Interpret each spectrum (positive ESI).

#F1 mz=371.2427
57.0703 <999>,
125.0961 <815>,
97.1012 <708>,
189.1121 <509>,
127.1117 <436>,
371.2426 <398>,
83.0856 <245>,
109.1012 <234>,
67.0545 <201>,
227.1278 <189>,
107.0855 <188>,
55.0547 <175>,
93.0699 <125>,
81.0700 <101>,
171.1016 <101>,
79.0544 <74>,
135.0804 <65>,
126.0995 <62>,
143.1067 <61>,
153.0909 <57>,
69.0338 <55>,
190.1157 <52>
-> Tentative composition C20H35O6+. Confidence 0.88. Retention 3.8 min.
Peak formulas, by exact mass: 55.0547: C4H7+; 57.0703: C4H9+; 67.0545: C5H7+; 69.0338: C4H5O+; 79.0544: C6H7+; 81.0700: C6H9+; 83.0856: C6H11+; 93.0699: C7H9+; 97.1012: C7H13+; 107.0855: C8H11+; 109.1012: C8H13+; 127.1117: C8H15O+; 143.1067: C8H15O2+; 153.0909: C9H13O2+; 171.1016: C9H15O3+; 189.1121: C9H17O4+; 227.1278: C12H19O4+; 371.2426: C20H35O6+ precursor

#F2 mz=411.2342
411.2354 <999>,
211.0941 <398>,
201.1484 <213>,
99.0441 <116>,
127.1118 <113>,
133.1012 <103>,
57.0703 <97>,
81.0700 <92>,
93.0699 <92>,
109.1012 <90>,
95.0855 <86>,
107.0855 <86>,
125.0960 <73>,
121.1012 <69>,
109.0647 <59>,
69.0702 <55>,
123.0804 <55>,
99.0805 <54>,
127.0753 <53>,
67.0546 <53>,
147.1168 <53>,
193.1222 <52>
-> Tentative composition C20H36NaO7+. Retention 3.8 min.
Peak formulas, by exact mass: 57.0703: C4H9+; 67.0546: C5H7+; 69.0702: C5H9+; 81.0700: C6H9+; 93.0699: C7H9+; 95.0855: C7H11+; 99.0441: C5H7O2+; 99.0805: C6H11O+; 107.0855: C8H11+; 109.0647: C7H9O+; 109.1012: C8H13+; 127.0753: C7H11O2+; 127.1118: C8H15O+; 147.1168: C11H15+; 193.1222: C12H17O2+; 201.1484: C11H21O3+; 211.0941: C9H16NaO4+; 411.2354: C20H36NaO7+ precursor

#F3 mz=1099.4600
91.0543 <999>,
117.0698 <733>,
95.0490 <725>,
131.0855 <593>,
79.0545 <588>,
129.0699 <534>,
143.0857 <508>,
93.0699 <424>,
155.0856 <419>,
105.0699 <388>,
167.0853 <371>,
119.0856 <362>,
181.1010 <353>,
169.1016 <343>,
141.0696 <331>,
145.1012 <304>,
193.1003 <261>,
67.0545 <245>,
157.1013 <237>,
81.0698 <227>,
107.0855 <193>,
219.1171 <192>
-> Low-mass fragments fit 169.1016 C13H13+, 157.1013 C12H13+, 155.0856 C12H11+, 145.1012 C11H13+, 143.0857 C11H11+, 141.0696 C11H9+, 131.0855 C10H11+, 129.0699 C10H9+, 119.0856 C9H11+, 117.0698 C9H9+, 107.0855 C8H11+, 105.0699 C8H9+, 93.0699 C7H9+, 91.0543 C7H7+, 81.0698 C6H9+, 79.0545 C6H7+, 67.0545 C5H7+. Possible markers: 91.0543 (benzyl or tropylium). Retention 3.8 min.

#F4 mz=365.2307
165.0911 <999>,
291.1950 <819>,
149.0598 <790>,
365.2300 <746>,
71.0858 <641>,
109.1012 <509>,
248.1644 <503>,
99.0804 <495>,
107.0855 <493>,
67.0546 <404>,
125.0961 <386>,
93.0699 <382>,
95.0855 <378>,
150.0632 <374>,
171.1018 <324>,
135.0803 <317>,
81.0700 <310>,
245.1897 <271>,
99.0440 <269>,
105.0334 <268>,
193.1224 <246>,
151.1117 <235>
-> Tentative composition C21H33O5+. A better scan would help confirm this. Confidence 0.70. Retention 3.8 min.
Peak formulas, by exact mass: 67.0546: C5H7+; 71.0858: C5H11+; 81.0700: C6H9+; 93.0699: C7H9+; 95.0855: C7H11+; 99.0440: C5H7O2+; 99.0804: C6H11O+; 105.0334: C7H5O+; 107.0855: C8H11+; 109.1012: C8H13+; 149.0598: C9H9O2+; 151.1117: C10H15O+; 165.0911: C10H13O2+; 171.1018: C9H15O3+; 193.1224: C12H17O2+; 245.1897: C17H25O+; 291.1950: C18H27O3+; 365.2300: C21H33O5+ precursor

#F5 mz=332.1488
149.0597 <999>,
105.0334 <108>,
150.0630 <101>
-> [M+NH4]+ of C18H18O5; best candidate, uncertain: Diethylene glycol dibenzoate, O=C(OCCOCCOC(=O)c1ccccc1)c1ccccc1. Likely class: Benzene and substituted derivatives. Confidence 0.70. Retention 3.8 min.
Peak formulas, by exact mass: 105.0334: C7H5O+; 149.0597: C9H9O2+
Candidates for C18H18O5 [M+NH4]+, with the chance of each: Diethylene glycol dibenzoate, O=C(OCCOCCOC(=O)c1ccccc1)c1ccccc1 (0.70); something else (0.30)

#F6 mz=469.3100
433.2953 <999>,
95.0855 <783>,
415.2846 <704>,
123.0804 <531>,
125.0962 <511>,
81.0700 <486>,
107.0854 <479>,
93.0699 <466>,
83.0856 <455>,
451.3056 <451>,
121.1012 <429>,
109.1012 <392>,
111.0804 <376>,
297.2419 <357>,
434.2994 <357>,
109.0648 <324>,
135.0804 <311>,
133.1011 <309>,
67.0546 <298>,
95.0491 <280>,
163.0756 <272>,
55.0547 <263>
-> Low-mass fragments fit 109.1012 C8H13+, 109.0648 C7H9O+, 107.0854 C8H11+, 95.0855 C7H11+, 93.0699 C7H9+, 83.0856 C6H11+, 81.0700 C6H9+, 67.0546 C5H7+, 55.0547 C4H7+. Retention 3.8 min.

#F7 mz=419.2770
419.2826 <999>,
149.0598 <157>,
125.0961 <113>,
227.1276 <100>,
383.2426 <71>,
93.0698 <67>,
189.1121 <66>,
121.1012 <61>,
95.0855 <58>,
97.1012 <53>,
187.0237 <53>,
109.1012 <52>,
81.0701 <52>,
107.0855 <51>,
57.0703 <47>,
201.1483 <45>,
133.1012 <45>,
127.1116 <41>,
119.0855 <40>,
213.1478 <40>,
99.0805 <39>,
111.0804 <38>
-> Ranked ion formulas (unconfirmed): C25H39O5+ 0.66; C20H39N2O7+ 0.09. Under C25H39O5+: peaks explained: 227.1276 C12H19O4+, 213.1478 C12H21O3+, 201.1483 C11H21O3+, 189.1121 C9H17O4+, 149.0598 C9H9O2+, 127.1116 C8H15O+, 119.0855 C9H11+, 111.0804 C7H11O+, 109.1012 C8H13+, 107.0855 C8H11+, 99.0805 C6H11O+, 97.1012 C7H13+, 95.0855 C7H11+, 93.0698 C7H9+, 81.0701 C6H9+, 57.0703 C4H9+. Retention 3.8 min.

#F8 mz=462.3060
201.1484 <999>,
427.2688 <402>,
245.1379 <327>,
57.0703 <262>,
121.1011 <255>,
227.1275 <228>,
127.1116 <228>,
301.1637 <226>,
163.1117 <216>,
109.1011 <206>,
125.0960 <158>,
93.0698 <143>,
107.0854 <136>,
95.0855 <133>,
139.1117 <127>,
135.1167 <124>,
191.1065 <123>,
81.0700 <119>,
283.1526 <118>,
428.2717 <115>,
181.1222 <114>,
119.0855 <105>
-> Ion C23H44NO8+, likely [M+NH4]+ of C23H40O8; structure open. Confidence 0.82. Retention 3.8 min.
Peak formulas, by exact mass: 57.0703: C4H9+; 81.0700: C6H9+; 93.0698: C7H9+; 95.0855: C7H11+; 107.0854: C8H11+; 109.1011: C8H13+; 119.0855: C9H11+; 127.1116: C8H15O+; 135.1167: C10H15+; 139.1117: C9H15O+; 163.1117: C11H15O+; 181.1222: C11H17O2+; 191.1065: C12H15O2+; 201.1484: C11H21O3+; 227.1275: C12H19O4+; 245.1379: C12H21O5+; 301.1637: C15H25O6+; 427.2688: C23H39O7+

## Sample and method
Sample origin: Homo sapiens
Acquired on: Q Exactive
Method: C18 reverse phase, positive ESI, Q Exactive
Extract: ethanol-water (9:1)
Material: oral cavity swab
Time: day 7
